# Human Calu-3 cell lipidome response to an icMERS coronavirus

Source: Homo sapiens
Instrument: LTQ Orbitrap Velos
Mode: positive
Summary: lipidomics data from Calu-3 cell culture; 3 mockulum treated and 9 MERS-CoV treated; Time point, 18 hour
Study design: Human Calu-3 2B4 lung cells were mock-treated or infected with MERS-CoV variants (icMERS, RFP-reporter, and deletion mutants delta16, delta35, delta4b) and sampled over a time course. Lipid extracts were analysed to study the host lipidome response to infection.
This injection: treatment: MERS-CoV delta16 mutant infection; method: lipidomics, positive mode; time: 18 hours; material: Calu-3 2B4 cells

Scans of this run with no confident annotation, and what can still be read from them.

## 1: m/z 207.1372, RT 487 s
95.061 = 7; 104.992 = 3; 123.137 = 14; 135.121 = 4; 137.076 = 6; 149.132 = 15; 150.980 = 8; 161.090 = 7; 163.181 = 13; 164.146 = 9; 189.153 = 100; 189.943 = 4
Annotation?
The ion is C13H19O2+. This scan alone may not settle the call. Some main peaks are unassigned, so the spectrum may be mixed.

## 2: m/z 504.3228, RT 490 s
128.107 = 4; 319.109 = 7 = C17H20O4P+ (loss of C12H27N); 375.172 = 100 = C21H28O4P+ (loss of C8H19N); 431.234 = 73 = C25H36O4P+ (loss of C4H11N); 487.297 = 19 = C29H44O4P+ (loss of NH3)
Best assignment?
Tentative composition C29H47NO4P+.
Possible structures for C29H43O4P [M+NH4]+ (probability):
CC(C)(C)c1cc2c(c(C(C)(C)C)c1)OP(=O)(O)Oc1c(cc(C(C)(C)C)cc1C(C)(C)C)C2, p=47%
none of these, p=53%

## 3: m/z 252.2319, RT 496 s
95.085 = 18 = C7H11+ (loss of C9H19NO); 109.101 = 14 = C8H13+ (loss of C8H17NO); 114.091 = 9 = C6H12NO+ (loss of C10H18); 123.117 = 12 = C9H15+ (loss of C7H15NO); 133.101 = 10 = C10H13+ (loss of C6H17NO); 135.117 = 10 = C10H15+ (loss of C6H15NO); 137.132 = 12 = C10H17+ (loss of C6H13NO); 147.117 = 10; 151.148 = 13 = C11H19+ (loss of C5H11NO); 161.132 = 9; 193.195 = 10 = C14H25+ (loss of C2H5NO); 217.195 = 69 = C16H25+ (loss of H2O + NH3); 235.206 = 77 = C16H27O+ (loss of NH3); 252.232 = 100 = precursor
Which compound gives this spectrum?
C16H30NO+; most likely C16H29NO as [M+H]+. No structure assigned.

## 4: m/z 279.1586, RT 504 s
95.085 = 67 = C7H11+ (loss of C9H12O4); 109.101 = 62 = C8H13+ (loss of C8H10O4); 121.101 = 45 = C9H13+ (loss of C7H10O4); 123.117 = 54 = C9H15+ (loss of C7H8O4); 133.101 = 32 = C10H13+ (loss of C6H10O4); 135.117 = 38 = C10H15+ (loss of C6H8O4); 141.127 = 29 = C9H17O+ (loss of C7H6O3); 149.024 = 41 = C8H5O3+ (loss of C8H18O); 243.210 = 29; 244.214 = 41; 261.186 = 31; 261.221 = 100; 262.225 = 90; 279.157 = 92 = precursor
Annotation?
The ion is C16H23O4+.

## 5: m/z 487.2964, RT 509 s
319.109 = 19 = C17H20O4P+ (loss of C12H24); 375.172 = 100 = C21H28O4P+ (loss of C8H16); 431.235 = 13 = C25H36O4P+ (loss of C4H8)
What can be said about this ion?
Tentatively CC(C)(C)c1cc2c(c(C(C)(C)C)c1)OP(=O)(O)Oc1c(cc(C(C)(C)C)cc1C(C)(C)C)C2 (C29H43O4P, [M+H]+).
Possible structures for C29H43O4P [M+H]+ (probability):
CC(C)(C)c1cc2c(c(C(C)(C)C)c1)OP(=O)(O)Oc1c(cc(C(C)(C)C)cc1C(C)(C)C)C2, p=54%
CC(C)(C)c1ccc2c(C(C)(C)C)c1Cc1c(C(C)(C)C)ccc(c1C(C)(C)C)OP(=O)(O)O2, p=4%
COP1(=O)Oc2c(cc(C(C)(C)C)cc2C(C)(C)C)-c2cc(C(C)(C)C)cc(C(C)(C)C)c2O1, p=4%
CC(C)(C)c1cc2c(c(C(C)(C)C)c1)Cc1c(cc(C(C)(C)C)cc1C(C)(C)C)OP(=O)(O)O2, p=4%
none of these, p=34%

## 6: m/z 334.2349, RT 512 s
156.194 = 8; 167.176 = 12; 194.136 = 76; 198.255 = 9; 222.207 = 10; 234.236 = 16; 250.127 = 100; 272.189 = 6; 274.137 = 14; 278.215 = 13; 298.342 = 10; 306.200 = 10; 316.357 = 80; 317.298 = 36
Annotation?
The ion is C18H33NNaO3+. This ion alone may not settle the call. Some main peaks are unassigned, so the spectrum may be mixed.

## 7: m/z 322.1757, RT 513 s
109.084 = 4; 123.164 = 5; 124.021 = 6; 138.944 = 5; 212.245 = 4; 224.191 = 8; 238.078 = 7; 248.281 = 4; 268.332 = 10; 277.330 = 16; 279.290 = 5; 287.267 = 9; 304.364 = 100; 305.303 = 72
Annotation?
Tentative composition C16H24N3O4+. This scan alone may not settle the call. Some main peaks are unassigned, so the spectrum may be mixed.

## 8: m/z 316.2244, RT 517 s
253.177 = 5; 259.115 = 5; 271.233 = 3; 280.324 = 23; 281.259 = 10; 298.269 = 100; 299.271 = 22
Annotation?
The ion is C18H31NNaO2+. This ion alone may not settle the call. Some main peaks are unassigned, so the spectrum may be mixed.

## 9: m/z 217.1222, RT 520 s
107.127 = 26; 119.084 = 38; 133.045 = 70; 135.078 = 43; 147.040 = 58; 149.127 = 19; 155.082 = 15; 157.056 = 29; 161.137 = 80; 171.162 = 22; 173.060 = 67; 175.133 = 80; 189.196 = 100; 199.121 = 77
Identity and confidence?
The ion is C14H17O2+. This scan alone may not settle the call. Some main peaks are unassigned, so the spectrum may be mixed.

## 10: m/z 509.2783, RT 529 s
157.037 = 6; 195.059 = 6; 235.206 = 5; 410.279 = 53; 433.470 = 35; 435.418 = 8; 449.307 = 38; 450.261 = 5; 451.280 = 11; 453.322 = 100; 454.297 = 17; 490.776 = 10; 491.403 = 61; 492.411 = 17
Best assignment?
Tentative composition C29H43NaO4P+. This ion alone may not settle the call.

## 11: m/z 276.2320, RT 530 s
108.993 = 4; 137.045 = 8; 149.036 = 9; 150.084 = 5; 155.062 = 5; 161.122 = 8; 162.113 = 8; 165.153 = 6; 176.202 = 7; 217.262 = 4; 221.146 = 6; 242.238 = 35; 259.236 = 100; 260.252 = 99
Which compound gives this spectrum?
The ion is C18H30NO+. This scan alone may not settle the call. Some main peaks are unassigned, so the spectrum may be mixed.

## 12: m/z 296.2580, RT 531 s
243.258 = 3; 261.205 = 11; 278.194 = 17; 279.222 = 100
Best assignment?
Tentative composition C18H34NO2+.

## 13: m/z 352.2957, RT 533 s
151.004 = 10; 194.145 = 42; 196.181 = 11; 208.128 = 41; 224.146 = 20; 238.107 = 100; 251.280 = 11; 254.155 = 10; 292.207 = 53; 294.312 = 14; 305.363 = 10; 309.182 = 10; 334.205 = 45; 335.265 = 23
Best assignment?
Tentative composition C20H38N3O2+. This scan alone may not settle the call. Some main peaks are unassigned, so the spectrum may be mixed.

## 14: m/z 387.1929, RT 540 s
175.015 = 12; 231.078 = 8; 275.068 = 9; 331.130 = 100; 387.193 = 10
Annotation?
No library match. Tentative formulas, best first: C19H32O6P+ (100% of fragment height). Neutral losses: C4H8 to 331.130.

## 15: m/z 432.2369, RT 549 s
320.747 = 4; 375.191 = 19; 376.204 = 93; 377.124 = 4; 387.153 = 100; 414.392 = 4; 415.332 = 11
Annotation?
Tentative composition C24H34NO6+. This ion alone may not settle the call. Some main peaks are unassigned, so the spectrum may be mixed.

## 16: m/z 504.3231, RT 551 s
319.109 = 7 = C17H20O4P+ (loss of C12H27N); 375.172 = 100 = C21H28O4P+ (loss of C8H19N); 431.234 = 64 = C25H36O4P+ (loss of C4H11N); 487.297 = 17 = C29H44O4P+ (loss of NH3)
Annotation?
Tentative composition C29H47NO4P+.
Possible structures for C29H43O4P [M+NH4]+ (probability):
CC(C)(C)c1cc2c(c(C(C)(C)C)c1)OP(=O)(O)Oc1c(cc(C(C)(C)C)cc1C(C)(C)C)C2, p=47%
none of these, p=53%

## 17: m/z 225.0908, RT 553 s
105.033 = 6 = C7H5O+ (loss of C8H8O); 165.070 = 22 = C13H9+ (loss of C2H4O2); 197.096 = 100 = C14H13O+ (loss of CO); 225.091 = 53 = precursor
Which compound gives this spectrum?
Tentatively methyl 2-hydroxy-2,2-diphenylacetate, COC(=O)C(O)(c1ccccc1)c1ccccc1 (C15H14O3, [M+H-H2O]+).
Possible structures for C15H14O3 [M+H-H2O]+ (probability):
methyl 2-hydroxy-2,2-diphenylacetate, COC(=O)C(O)(c1ccccc1)c1ccccc1, p=69%
none of these, p=31%

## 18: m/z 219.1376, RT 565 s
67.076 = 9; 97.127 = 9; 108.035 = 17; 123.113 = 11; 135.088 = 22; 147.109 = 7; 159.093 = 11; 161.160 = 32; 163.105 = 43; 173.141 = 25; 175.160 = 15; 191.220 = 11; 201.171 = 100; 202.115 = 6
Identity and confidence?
Tentative composition C14H19O2+. This scan alone may not settle the call. Some main peaks are unassigned, so the spectrum may be mixed.

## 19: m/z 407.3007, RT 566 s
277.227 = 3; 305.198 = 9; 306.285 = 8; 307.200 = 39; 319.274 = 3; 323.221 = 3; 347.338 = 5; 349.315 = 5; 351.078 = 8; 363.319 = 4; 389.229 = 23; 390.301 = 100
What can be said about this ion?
Tentative composition C22H39N4O3+. This scan alone may not settle the call.

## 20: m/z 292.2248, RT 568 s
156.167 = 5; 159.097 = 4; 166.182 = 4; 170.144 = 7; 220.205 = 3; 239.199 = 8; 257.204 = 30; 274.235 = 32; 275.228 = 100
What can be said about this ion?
Tentative composition C16H31NNaO2+. This ion alone may not settle the call. Some main peaks are unassigned, so the spectrum may be mixed.

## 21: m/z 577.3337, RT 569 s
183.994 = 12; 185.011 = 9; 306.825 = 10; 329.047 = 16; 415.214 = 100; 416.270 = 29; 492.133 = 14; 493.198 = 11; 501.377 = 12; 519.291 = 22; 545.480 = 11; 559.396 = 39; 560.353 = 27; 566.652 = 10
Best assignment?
Tentative composition C30H50NaO9+. This scan alone may not settle the call. Some main peaks are unassigned, so the spectrum may be mixed.

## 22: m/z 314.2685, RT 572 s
95.085 = 21 = C7H11+; 109.101 = 18 = C8H13+; 121.101 = 28 = C9H13+ (loss of C9H23NO3); 123.117 = 16 = C9H15+ (loss of C9H21NO3); 135.117 = 27 = C10H15+ (loss of C8H21NO3); 141.127 = 21 = C9H17O+ (loss of C9H19NO2); 163.148 = 16 = C12H19+ (loss of C6H17NO3); 167.143 = 18 = C11H19O+ (loss of C7H17NO2); 233.226 = 18 = C17H29+ (loss of CH7NO3); 243.210 = 26 = C18H27+ (loss of H9NO3); 261.221 = 65 = C18H29O+ (loss of 2 H2O + NH3); 279.231 = 97 = C18H31O2+ (loss of H2O + NH3); 296.256 = 24; 312.191 = 100
What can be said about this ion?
C18H36NO3+; most likely C18H32O3 as [M+NH4]+. No structure assigned.

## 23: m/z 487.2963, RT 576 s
319.109 = 17 = C17H20O4P+ (loss of C12H24); 375.172 = 100 = C21H28O4P+ (loss of C8H16); 431.234 = 14 = C25H36O4P+ (loss of C4H8)
Annotation?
Tentatively CC(C)(C)c1cc2c(c(C(C)(C)C)c1)OP(=O)(O)Oc1c(cc(C(C)(C)C)cc1C(C)(C)C)C2 (C29H43O4P, [M+H]+).
Possible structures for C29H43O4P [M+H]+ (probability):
CC(C)(C)c1cc2c(c(C(C)(C)C)c1)OP(=O)(O)Oc1c(cc(C(C)(C)C)cc1C(C)(C)C)C2, p=54%
CC(C)(C)c1ccc2c(C(C)(C)C)c1Cc1c(C(C)(C)C)ccc(c1C(C)(C)C)OP(=O)(O)O2, p=4%
COP1(=O)Oc2c(cc(C(C)(C)C)cc2C(C)(C)C)-c2cc(C(C)(C)C)cc(C(C)(C)C)c2O1, p=4%
CC(C)(C)c1cc2c(c(C(C)(C)C)c1)Cc1c(cc(C(C)(C)C)cc1C(C)(C)C)OP(=O)(O)O2, p=4%
none of these, p=34%

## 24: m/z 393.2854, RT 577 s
337.023 = 32; 376.259 = 100 = C21H34N3O3+ (loss of NH3)
What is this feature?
The ion is C21H37N4O3+. This scan alone may not settle the call.

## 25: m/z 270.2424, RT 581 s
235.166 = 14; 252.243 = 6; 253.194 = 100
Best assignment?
Tentative composition C16H32NO2+. This scan alone may not settle the call. Some main peaks are unassigned, so the spectrum may be mixed.

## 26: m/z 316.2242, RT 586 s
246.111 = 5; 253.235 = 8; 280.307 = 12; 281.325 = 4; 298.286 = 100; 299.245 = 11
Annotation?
The ion is C18H31NNaO2+. This ion alone may not settle the call. Some main peaks are unassigned, so the spectrum may be mixed.

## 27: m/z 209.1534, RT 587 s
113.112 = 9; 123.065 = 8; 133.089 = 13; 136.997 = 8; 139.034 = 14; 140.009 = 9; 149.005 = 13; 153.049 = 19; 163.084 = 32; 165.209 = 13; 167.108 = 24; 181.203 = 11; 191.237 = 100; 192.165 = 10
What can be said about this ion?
The ion is C13H21O2+. This scan alone may not settle the call. Some main peaks are unassigned, so the spectrum may be mixed.

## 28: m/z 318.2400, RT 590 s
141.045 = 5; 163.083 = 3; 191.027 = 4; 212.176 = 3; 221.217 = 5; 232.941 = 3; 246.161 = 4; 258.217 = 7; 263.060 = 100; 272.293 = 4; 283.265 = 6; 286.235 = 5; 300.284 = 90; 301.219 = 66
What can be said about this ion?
The ion is C18H33NNaO2+. This ion alone may not settle the call. Some main peaks are unassigned, so the spectrum may be mixed.

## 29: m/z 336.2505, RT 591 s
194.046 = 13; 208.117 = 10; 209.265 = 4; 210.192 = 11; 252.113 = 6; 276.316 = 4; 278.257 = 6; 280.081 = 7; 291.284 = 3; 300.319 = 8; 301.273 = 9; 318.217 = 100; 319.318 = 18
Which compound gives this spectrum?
[M+Na]+ of C18H35NO3; a weak lead is N-palmitoylglycine, CCCCCCCCCCCCCCCC(=O)NCC(=O)O or something close to it.
Possible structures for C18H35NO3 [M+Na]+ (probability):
N-palmitoylglycine, CCCCCCCCCCCCCCCC(=O)NCC(=O)O, p=33%
none of these, p=67%
